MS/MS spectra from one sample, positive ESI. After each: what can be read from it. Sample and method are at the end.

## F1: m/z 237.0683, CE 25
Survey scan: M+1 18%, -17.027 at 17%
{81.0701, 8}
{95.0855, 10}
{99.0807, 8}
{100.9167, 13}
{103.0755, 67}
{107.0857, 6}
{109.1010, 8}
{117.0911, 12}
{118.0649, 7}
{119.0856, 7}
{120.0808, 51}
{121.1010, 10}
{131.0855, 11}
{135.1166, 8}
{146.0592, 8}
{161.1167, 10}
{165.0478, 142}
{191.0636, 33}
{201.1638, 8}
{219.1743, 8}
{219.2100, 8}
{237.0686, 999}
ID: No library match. Ranked ion formulas (unconfirmed): C11H13N2O2S+ (74% of fragment height). The first would be C11H12N2O2S as [M+H]+. Under C11H13N2O2S+: fragment formulas: 191.0636 C10H11N2S+, 165.0478 C8H9N2S+, 146.0592 C9H8NO+, 131.0855 C10H11+, 121.1010 C9H13+, 120.0808 C8H10N+, 119.0856 C9H11+, 118.0649 C8H8N+, 109.1010 C8H13+, 107.0857 C8H11+, 95.0855 C7H11+, 81.0701 C6H9+. Losses from the precursor: CH2O2 to 191.0636. RT = 0.9 min

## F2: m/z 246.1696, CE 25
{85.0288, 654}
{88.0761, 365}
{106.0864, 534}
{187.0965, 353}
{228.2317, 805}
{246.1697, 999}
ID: Ion formula C12H24NO4+; adduct and structure open. The spectrum may be mixed. RT = 0.9 min.
Peaks:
- 85.0288 C4H5O2+
- 88.0761 C4H10NO+
- 106.0864 C4H12NO2+
- 187.0965 C9H15O4+
- 246.1697 C12H24NO4+ (precursor)

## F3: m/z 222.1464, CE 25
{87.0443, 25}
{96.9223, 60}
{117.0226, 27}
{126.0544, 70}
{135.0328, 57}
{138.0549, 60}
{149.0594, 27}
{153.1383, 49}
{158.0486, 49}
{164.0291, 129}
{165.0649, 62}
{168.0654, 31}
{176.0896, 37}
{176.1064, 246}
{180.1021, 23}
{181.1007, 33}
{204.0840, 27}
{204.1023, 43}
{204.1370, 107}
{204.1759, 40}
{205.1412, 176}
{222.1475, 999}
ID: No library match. Formula: undetermined. Losses from the precursor: H2O to 204.1370. Small ions: 153.1383 C9H17N2+, 87.0443 C4H7O2+. RT = 0.9 min

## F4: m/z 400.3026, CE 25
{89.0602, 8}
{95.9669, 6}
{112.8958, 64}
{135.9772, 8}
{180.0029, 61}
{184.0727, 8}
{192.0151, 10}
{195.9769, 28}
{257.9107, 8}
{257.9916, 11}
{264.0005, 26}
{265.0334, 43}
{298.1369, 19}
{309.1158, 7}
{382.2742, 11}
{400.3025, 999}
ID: Tentative composition C20H43NNaO5+. Another ion of the same compound would help confirm this. RT = 1.0 min

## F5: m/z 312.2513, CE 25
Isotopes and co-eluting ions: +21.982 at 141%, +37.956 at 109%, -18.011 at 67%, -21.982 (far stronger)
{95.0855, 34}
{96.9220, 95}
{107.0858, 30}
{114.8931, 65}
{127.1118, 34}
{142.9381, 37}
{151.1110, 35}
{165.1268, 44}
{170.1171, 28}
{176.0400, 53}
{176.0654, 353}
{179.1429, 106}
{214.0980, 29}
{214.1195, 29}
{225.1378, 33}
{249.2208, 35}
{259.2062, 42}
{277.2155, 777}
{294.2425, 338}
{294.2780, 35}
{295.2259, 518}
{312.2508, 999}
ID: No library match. Formula: undetermined. Losses from the precursor: NH3 to 295.2259, H2O to 294.2425, H2O + NH3 to 277.2155. RT = 1.1 min

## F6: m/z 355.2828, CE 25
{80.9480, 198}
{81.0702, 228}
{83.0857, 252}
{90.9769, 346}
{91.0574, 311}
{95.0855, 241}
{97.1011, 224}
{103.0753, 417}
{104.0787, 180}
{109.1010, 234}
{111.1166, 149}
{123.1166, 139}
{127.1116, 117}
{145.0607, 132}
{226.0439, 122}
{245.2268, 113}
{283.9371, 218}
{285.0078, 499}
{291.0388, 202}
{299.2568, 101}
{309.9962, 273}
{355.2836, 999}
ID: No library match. Formula: undetermined. Small ions: 145.0607 C5H9N2O3+, 127.1116 C8H15O+, 123.1166 C9H15+, 111.1166 C8H15+, 109.1010 C8H13+, 103.0753 C5H11O2+, 97.1011 C7H13+, 95.0855 C7H11+, 83.0857 C6H11+, 81.0702 C6H9+. RT = 1.3 min

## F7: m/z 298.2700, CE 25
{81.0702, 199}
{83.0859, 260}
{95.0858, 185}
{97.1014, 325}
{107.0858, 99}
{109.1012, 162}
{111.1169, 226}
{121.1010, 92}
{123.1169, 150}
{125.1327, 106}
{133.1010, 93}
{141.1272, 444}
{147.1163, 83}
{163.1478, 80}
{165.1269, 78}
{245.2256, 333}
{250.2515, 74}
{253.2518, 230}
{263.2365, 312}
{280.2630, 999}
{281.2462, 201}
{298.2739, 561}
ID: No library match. Formula: undetermined. Small ions: 97.1014 C7H13+, 95.0858 C7H11+, 83.0859 C6H11+, 81.0702 C6H9+. RT = 1.5 min

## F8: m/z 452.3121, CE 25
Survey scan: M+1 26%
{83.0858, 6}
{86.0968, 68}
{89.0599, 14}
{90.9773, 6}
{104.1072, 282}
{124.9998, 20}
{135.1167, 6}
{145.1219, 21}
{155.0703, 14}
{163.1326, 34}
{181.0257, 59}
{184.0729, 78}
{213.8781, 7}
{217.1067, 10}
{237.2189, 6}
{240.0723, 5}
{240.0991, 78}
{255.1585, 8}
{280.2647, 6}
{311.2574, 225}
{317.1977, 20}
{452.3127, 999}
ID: C22H47NO6P+; most likely C22H46NO6P as [M+H]+. No structure assigned. Class: Glycerophospholipids. RT = 1.5 min.
Peaks:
- 86.0968 C5H12N+
- 104.1072 C5H14NO+
- 124.9998 C2H6O4P+
- 145.1219 C8H17O2+
- 155.0703 C8H11O3+
- 163.1326 C8H19O3+
- 181.0257 C5H10O5P+
- 184.0729 C5H15NO4P+
- 240.0991 C8H19NO5P+
- 311.2574 C19H35O3+
- 452.3127 C22H47NO6P+ (precursor)

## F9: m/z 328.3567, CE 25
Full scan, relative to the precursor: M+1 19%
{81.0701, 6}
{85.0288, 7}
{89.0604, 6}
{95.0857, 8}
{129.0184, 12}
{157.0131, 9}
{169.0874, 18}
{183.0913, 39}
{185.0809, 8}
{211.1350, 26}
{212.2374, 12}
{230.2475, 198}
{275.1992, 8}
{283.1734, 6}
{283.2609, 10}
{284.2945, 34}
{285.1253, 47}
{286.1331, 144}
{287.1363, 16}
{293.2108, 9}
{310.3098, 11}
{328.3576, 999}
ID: Tentative composition C21H46NO+. RT = 1.5 min

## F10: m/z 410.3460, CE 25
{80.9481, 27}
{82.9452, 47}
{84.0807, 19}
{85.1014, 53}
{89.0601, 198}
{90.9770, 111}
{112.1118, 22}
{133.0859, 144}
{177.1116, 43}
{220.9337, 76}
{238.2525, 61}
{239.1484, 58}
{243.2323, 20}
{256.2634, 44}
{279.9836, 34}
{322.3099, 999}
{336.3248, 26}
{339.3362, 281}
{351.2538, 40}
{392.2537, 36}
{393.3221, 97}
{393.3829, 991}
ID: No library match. Formula: undetermined. Small ions: 133.0859 C6H13O3+, 89.0601 C4H9O2+, 85.1014 C6H13+. The spectrum may be mixed. RT = 1.8 min

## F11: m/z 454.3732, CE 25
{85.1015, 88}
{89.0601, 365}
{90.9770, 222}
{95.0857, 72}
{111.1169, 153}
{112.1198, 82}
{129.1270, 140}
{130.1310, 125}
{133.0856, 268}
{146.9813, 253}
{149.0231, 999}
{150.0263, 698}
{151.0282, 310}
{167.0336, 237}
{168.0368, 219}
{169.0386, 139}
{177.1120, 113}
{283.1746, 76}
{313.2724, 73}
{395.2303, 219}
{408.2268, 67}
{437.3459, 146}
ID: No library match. Formula: undetermined. Small ions: 149.0231 C8H5O3+, 133.0856 C6H13O3+, 129.1270 C8H17O+, 111.1169 C8H15+, 95.0857 C7H11+, 89.0601 C4H9O2+, 85.1015 C6H13+. RT = 1.8 min

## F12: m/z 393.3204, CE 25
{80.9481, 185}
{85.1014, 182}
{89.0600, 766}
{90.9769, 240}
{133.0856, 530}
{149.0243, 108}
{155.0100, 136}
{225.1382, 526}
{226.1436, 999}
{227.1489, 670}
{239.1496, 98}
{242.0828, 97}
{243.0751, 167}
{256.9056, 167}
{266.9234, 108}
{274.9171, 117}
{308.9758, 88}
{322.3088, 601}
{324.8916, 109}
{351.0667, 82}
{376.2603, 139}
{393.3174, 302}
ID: Tentative composition C21H45O6+. RT = 1.8 min

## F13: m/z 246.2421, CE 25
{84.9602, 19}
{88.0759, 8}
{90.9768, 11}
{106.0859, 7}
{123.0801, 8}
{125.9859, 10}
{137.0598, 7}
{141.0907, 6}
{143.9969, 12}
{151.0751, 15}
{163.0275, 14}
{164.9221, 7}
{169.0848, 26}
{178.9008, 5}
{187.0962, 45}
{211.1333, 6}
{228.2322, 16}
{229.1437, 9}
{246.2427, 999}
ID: Tentative composition C14H32NO2+. Another ion of the same compound would help confirm this. RT = 1.8 min

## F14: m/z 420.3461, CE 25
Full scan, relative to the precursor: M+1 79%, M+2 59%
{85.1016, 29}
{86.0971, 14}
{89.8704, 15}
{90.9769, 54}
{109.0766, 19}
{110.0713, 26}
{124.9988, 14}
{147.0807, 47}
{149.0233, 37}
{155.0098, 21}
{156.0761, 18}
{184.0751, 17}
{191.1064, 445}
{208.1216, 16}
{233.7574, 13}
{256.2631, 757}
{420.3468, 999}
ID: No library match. Formula: undetermined. RT = 2.0 min

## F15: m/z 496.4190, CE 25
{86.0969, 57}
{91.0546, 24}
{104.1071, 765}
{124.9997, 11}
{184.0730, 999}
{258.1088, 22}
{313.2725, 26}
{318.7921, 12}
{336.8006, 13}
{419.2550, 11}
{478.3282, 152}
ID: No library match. Formula: undetermined. Small ions: 104.1071 C5H14NO+, 86.0969 C5H12N+. RT = 2.0 min

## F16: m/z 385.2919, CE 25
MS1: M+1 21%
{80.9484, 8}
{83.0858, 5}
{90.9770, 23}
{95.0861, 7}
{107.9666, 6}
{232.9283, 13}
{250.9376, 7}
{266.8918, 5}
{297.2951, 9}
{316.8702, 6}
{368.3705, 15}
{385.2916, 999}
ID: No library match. Formula: undetermined. Small ions: 95.0861 C7H11+, 83.0858 C6H11+. RT = 2.4 min

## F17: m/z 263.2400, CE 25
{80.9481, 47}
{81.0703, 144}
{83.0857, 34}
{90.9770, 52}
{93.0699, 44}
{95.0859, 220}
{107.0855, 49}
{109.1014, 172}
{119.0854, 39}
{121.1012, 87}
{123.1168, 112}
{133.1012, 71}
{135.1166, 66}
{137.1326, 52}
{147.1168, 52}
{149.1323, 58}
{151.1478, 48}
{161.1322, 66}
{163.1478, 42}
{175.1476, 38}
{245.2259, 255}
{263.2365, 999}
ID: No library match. Formula: undetermined. RT = 2.5 min

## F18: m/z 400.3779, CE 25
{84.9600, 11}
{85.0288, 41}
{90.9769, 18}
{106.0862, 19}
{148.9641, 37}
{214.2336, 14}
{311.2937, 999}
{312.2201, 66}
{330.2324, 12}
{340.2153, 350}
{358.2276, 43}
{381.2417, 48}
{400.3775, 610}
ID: Tentative composition C24H50NO3+. The spectrum may be mixed. RT = 2.8 min.
Peaks:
- 85.0288 C4H5O2+
- 311.2937 C20H39O2+
- 400.3775 C24H50NO3+ (precursor)
Chance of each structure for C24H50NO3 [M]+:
- 2-hydroxyethyl-dimethyl-(2-octadecanoyloxyethyl)azanium, CCCCCCCCCCCCCCCCCC(=O)OCC[N+](C)(C)CCO, p=0.40
- none of these, p=0.60

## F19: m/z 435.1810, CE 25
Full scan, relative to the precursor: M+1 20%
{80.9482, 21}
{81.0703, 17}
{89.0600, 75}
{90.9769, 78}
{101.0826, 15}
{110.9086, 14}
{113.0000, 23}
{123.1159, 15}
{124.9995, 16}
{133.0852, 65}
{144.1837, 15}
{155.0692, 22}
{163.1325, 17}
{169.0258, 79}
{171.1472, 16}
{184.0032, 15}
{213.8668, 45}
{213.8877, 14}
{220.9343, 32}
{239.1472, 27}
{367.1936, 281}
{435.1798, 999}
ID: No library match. Formula: undetermined. Small ions: 163.1325 C8H19O3+, 101.0826 C3H9N4+, 89.0600 C4H9O2+, 81.0703 C6H9+. RT = 2.8 min

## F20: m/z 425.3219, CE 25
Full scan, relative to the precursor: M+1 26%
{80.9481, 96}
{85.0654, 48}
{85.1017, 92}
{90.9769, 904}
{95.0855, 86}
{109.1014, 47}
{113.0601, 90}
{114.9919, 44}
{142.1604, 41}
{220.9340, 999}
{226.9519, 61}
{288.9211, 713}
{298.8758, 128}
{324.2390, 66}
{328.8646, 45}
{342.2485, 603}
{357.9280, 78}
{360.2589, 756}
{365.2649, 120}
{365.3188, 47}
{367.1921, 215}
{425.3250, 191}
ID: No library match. Formula: undetermined. Small ions: 113.0601 C6H9O2+, 95.0855 C7H11+, 85.1017 C6H13+. RT = 2.8 min

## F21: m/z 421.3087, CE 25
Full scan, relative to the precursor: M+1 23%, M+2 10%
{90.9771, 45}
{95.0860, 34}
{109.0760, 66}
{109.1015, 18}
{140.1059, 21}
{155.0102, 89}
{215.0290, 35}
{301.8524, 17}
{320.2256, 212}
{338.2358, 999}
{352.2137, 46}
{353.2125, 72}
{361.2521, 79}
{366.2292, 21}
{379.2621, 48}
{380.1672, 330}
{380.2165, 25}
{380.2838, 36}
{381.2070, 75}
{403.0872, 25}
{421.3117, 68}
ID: Tentative composition C24H46KO3+. Another ion of the same compound would help confirm this. RT = 2.9 min

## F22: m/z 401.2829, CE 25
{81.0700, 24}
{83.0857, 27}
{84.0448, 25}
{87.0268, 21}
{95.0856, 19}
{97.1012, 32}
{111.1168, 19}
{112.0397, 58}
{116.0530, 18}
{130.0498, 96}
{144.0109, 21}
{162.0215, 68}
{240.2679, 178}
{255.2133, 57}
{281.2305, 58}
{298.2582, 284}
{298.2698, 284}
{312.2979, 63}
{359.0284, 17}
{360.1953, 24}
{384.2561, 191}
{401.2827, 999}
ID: C21H41N2O3S+; most likely C21H40N2O3S as [M+H]+. No structure assigned. RT = 2.9 min.
Peaks:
- 81.0700 C6H9+
- 83.0857 C6H11+
- 84.0448 C4H6NO+
- 87.0268 C4H7S+
- 95.0856 C7H11+
- 97.1012 C7H13+
- 111.1168 C8H15+
- 112.0397 C5H6NO2+
- 116.0530 C5H10NS+
- 130.0498 C5H8NO3+
- 144.0109 C5H6NO2S+
- 240.2679 C16H34N+
- 255.2133 C16H31S+
- 281.2305 C18H33S+
- 384.2561 C21H38NO3S+
- 401.2827 C21H41N2O3S+ (precursor)
Chance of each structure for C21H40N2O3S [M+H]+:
- CCCCCCCCCCCCCCCC1NC(C(=O)NCC(=O)O)CS1 (in silico), p=0.21
- none of these, p=0.79

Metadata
Source: Homo sapiens
Mass spectrometer: ABI Sciex 6600 TripleTOF
Study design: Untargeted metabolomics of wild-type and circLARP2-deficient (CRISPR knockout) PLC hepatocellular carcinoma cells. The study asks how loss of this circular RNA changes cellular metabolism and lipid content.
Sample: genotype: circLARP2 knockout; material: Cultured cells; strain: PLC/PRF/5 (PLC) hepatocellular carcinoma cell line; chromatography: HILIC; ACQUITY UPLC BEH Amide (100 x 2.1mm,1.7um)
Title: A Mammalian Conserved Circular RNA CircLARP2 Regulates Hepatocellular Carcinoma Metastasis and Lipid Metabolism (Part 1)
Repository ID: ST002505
